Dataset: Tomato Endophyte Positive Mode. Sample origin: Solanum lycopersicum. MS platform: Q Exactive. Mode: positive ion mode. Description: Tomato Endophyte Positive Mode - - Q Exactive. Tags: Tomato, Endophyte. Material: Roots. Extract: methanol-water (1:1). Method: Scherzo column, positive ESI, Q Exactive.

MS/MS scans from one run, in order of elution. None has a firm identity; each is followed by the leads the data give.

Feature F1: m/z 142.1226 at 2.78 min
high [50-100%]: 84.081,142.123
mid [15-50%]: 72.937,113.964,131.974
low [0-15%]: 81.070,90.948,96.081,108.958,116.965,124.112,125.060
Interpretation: Likely formula C8H15NO ([M+H]+, ion C8H16NO+).
Ranked candidates for C8H15NO [M+H]+: 25% Hygrine, CC(=O)CC1CCCN1C; 10% Pelletierine, CC(=O)CC1CCCCN1; 65% other
Fragment ions: 84.081 C5H10N+ (C3H6O lost); 96.081 C6H10N+ (C2H6O lost); 124.112 C8H14N+ (H2O lost); 142.123 C8H16NO+ (precursor)

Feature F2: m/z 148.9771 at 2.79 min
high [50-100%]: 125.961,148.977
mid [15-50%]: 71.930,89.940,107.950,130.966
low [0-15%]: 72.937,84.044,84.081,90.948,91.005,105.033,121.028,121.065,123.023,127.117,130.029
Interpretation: Probably not a sample metabolite as such: iron adduct ion, FeC2H7NO3+.

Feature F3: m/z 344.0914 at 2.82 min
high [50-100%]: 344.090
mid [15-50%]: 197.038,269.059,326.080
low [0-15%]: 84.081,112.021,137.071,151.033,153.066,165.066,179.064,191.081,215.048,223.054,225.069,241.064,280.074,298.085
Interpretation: Likely formula C13H17N3O6S ([M+H]+, ion C13H18N3O6S+).
Fragment ions: 84.081 C5H10N+; 112.021 C5H6NS+; 137.071 C7H9N2O+; 151.033 C7H7N2S+ (C6H11NO6 lost); 153.066 C7H9N2O2+ (C6H9NO4S lost); 165.066 C8H9N2O2+ (C5H9NO4S lost); 191.081 C10H11N2O2+ (C3H7NO4S lost); 197.038 C8H9N2O2S+ (C5H9NO4 lost); 223.054 C10H11N2O2S+ (C3H7NO4 lost); 225.069 C10H13N2O2S+ (C3H5NO4 lost); 241.064 C10H13N2O3S+ (C3H5NO3 lost); 269.059 C11H13N2O4S+ (C2H5NO2 lost); 280.074 C12H14N3O3S+ (CH2O2 + H2O lost); 298.085 C12H16N3O4S+ (CH2O2 lost); 326.080 C13H16N3O5S+ (H2O lost); 344.090 C13H18N3O6S+ (precursor)

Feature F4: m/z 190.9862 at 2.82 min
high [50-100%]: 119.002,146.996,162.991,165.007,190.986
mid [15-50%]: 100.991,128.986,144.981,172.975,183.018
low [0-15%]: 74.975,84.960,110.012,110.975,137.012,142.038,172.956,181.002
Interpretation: Probably not a sample metabolite as such: calcium adduct ion, CaC4H7O6+.

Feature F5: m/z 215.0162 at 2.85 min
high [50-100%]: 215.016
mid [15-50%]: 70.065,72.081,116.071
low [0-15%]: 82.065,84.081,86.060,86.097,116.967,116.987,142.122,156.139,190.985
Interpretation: Reads as inorganic or metal-containing ion. A better scan would help confirm this.

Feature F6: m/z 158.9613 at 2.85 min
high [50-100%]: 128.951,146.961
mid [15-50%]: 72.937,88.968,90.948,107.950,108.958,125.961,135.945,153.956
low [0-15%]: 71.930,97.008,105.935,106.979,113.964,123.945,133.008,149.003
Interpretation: Reads as inorganic or metal-containing ion.

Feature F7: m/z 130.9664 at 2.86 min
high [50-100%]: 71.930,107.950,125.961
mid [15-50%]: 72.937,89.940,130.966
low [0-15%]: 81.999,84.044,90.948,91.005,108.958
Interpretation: Reads as inorganic or metal-containing ion.

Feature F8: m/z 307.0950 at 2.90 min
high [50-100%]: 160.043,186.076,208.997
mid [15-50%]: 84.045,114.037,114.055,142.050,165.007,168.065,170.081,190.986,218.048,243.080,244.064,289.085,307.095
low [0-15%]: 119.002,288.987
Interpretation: Best ion formula, uncertain: C11H19N2O6S+.
Fragment ions: 84.045 C4H6NO+; 114.037 C5H8NS+ (C6H11NO6 lost); 114.055 C5H8NO2+ (C6H11NO4S lost); 142.050 C6H8NO3+ (C5H11NO3S lost); 160.043 C6H10NO2S+ (C5H9NO4 lost); 168.065 C8H10NO3+ (C3H9NO3S lost); 170.081 C8H12NO3+ (C3H7NO3S lost); 186.076 C8H12NO4+ (C3H7NO2S lost); 218.048 C8H12NO4S+ (C3H7NO2 lost); 243.080 C10H15N2O3S+ (CH2O2 + H2O lost); 244.064 C10H14NO4S+ (CH5NO2 lost); 289.085 C11H17N2O5S+ (H2O lost); 307.095 C11H19N2O6S+ (precursor)
